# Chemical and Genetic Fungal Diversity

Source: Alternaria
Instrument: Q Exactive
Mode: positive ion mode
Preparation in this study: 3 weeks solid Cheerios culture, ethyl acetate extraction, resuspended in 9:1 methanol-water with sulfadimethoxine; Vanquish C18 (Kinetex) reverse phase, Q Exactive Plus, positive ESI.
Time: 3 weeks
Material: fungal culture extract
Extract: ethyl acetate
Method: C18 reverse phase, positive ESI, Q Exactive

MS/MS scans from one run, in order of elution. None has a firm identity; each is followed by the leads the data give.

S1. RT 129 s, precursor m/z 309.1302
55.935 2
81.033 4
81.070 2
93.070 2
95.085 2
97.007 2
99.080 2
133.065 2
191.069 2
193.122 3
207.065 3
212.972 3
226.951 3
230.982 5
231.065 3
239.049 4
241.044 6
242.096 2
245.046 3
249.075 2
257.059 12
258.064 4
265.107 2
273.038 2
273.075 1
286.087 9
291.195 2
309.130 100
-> The ion is C14H22NaO6+. This scan alone may not settle the call.

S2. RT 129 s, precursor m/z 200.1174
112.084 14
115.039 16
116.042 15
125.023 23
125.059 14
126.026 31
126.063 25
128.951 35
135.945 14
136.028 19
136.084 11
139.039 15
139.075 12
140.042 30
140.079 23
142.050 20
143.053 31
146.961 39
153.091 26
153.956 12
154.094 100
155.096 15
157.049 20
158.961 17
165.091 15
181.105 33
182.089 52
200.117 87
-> Fragments with one fitting formula: 142.050 C6H8NO3+. No formula scored well. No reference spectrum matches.

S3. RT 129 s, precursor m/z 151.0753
55.018 6 C3H3O+
57.034 5 C3H5O+
67.054 7 C5H7+
79.054 9 C6H7+
81.033 5 C5H5O+
81.070 8 C6H9+
83.049 3
84.056 3
91.054 15 C7H7+
93.070 4 C7H9+
95.049 10 C6H7O+
95.085 12 C7H11+
105.033 5 C7H5O+
105.070 40 C8H9+
107.049 3
107.085 5 C8H11+
108.038 4
109.065 10 C7H9O+
110.060 100
119.049 12 C8H7O+
123.044 4 C7H7O2+
123.080 18 C8H11O+
128.019 5
133.065 47 C9H9O+
133.101 5
134.059 4
134.068 6
151.075 68 precursor
-> The ion is C9H11O2+.

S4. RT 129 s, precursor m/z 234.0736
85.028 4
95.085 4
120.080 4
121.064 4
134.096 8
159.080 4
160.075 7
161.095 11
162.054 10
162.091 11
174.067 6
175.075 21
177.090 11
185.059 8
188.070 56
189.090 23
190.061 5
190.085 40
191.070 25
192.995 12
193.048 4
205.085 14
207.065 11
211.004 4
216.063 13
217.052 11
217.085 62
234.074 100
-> Best ion formula, uncertain: C10H13NNaO4+. This ion alone may not settle the call.

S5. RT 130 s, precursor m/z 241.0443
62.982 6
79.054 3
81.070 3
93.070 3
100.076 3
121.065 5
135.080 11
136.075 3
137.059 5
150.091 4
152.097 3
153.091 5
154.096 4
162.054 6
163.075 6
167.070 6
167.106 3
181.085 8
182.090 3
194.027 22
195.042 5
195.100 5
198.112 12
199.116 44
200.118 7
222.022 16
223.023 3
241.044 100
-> No formula scored well. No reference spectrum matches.

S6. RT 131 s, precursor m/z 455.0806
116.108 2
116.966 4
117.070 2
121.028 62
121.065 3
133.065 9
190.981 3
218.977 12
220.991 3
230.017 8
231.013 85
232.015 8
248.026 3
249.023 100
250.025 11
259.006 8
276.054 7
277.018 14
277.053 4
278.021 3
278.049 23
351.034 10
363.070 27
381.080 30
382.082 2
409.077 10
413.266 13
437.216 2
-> Neutral losses: C2H2O3 to 381.080. Tentative formulas, best first: C13H20N4O12P+ 0.09. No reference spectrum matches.

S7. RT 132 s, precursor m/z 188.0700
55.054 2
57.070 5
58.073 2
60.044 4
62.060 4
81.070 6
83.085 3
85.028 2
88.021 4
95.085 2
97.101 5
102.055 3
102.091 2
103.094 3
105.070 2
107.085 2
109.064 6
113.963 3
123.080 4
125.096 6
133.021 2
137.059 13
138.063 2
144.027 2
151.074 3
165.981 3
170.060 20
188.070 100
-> The ion is C11H10NO2+.

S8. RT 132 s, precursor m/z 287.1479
69.033 8 C4H5O+
72.081 5
81.070 3
95.085 2
105.070 3
113.059 100 C6H9O2+
114.063 3
133.101 3
139.039 4 C7H7O3+
139.073 4
140.070 2
150.055 8
165.054 23
191.069 4
204.114 2
205.086 2
209.132 2
231.101 3
232.108 4
233.116 2
245.077 6
246.080 3
-> Tentatively C=C(C)C(=O)OCCOCCOCCOC(=O)C(=C)C (C14H22O6, [M+H]+). Likely class: Carboxylic acids and derivatives.
Structure candidates for C14H22O6 [M+H]+, most likely first: C=C(C)C(=O)OCCOCCOCCOC(=O)C(=C)C: 0.67; not listed: 0.33

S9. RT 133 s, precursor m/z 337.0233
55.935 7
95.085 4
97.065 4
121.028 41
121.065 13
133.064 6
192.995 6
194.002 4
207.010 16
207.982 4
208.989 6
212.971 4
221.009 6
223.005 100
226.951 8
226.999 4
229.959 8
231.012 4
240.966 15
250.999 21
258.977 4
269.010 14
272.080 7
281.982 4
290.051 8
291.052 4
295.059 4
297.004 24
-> Reads as calcium adduct ion (CaC10H16NO7Cl+).

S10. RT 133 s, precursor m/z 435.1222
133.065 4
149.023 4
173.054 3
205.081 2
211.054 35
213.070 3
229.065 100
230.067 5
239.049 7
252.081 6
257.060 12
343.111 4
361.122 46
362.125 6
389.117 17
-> Neutral losses: CH2O2 to 389.117, C2H2O3 to 361.122. No formula scored well. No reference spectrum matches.

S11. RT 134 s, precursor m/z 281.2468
55.054 28 C4H7+
57.070 28 C4H9+
67.054 28 C5H7+
69.070 77 C5H9+
71.085 20 C5H11+
81.070 50 C6H9+
83.085 67 C6H11+
95.085 60 C7H11+
97.101 81 C7H13+
107.085 21 C8H11+
109.101 42 C8H13+
111.117 35 C8H15+
119.085 24 C9H11+
121.101 26
123.116 20 C9H15+
133.101 33
135.117 19 C10H15+
147.116 31
161.132 24
175.148 19
207.032 89
225.043 100
241.044 45
245.226 56 C18H29+
253.038 21
258.091 26
263.236 45 C18H31O+
271.048 36
-> The ion is C18H33O2+.

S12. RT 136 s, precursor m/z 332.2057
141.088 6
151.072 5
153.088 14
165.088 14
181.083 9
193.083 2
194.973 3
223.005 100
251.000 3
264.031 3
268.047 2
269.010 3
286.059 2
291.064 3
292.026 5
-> Best ion formula, uncertain: C16H30NO6+. This scan alone may not settle the call. Some main peaks are unassigned, so the spectrum may be mixed.

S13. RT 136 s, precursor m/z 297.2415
57.070 20 C4H9+
67.054 37 C5H7+
69.070 26 C5H9+
71.085 50 C5H11+
81.070 71 C6H9+
83.085 22 C6H11+
93.070 16 C7H9+
95.085 58 C7H11+
97.101 23 C7H13+
99.080 58 C6H11O+
107.085 20 C8H11+
109.101 41 C8H13+
121.101 25
123.117 25 C9H15+
125.096 22 C8H13O+
135.116 22 C10H15+
147.117 29
153.127 14 C10H17O+
163.148 15 C12H19+
183.138 20 C11H19O2+
189.112 16
205.081 18
223.005 100
237.107 22
249.107 14
256.262 16
261.221 24 C18H29O+
279.231 86 C18H31O2+
-> The ion is C18H33O3+.

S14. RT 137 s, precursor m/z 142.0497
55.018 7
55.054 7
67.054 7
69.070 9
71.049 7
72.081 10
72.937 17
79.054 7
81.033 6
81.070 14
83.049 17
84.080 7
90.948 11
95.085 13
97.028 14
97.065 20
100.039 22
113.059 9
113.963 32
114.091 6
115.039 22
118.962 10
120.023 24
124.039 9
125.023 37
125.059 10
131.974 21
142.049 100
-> The ion is C6H8NO3+. This scan alone may not settle the call.

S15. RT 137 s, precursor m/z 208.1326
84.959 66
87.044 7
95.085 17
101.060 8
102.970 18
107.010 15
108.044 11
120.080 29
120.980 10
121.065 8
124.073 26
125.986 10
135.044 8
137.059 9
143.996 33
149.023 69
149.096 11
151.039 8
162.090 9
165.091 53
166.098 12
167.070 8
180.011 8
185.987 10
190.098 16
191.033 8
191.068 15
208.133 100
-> Best ion formula, uncertain: C12H18NO2+. This scan alone may not settle the call.

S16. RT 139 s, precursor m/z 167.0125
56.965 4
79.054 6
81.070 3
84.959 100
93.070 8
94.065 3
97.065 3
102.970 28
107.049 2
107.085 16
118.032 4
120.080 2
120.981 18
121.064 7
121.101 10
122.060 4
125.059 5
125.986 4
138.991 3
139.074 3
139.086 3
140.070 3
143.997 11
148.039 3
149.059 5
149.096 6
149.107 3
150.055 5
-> Likely inorganic or metal-containing ion.

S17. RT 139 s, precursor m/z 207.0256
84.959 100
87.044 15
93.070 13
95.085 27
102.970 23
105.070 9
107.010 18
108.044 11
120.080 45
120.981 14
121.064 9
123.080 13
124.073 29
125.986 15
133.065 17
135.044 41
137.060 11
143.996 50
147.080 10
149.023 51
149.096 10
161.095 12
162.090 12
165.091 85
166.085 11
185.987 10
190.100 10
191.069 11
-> Fragments with one fitting formula: 87.044 C4H7O2+. No formula scored well. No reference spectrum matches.

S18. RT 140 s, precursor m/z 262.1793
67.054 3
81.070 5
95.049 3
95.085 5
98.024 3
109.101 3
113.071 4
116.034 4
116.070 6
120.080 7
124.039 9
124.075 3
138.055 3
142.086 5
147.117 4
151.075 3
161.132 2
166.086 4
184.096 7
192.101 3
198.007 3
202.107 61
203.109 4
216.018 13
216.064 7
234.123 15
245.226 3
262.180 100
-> The ion is C16H24NO2+. This scan alone may not settle the call.

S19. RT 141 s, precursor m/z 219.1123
83.049 4
84.044 9 C4H6NO+
125.059 7 C7H9O2+
127.072 3
130.065 4 C9H8N+
132.081 7 C9H10N+
139.072 35
143.070 40
145.101 3
151.072 29
153.088 3
158.060 3
159.091 63 C10H11N2+
160.075 100 C10H10NO+
161.087 13
162.054 6 C9H8NO2+
165.088 3
171.098 4
173.096 7
174.054 5 C10H8NO2+
177.102 36 C10H13N2O+
183.099 4
185.080 3
191.070 4
201.053 5
201.102 27 C12H13N2O+
203.091 6
219.112 18 precursor
-> Ion C12H15N2O2+, likely [M+H]+ of C12H14N2O2; structure open. Likely class: Indoles and derivatives.
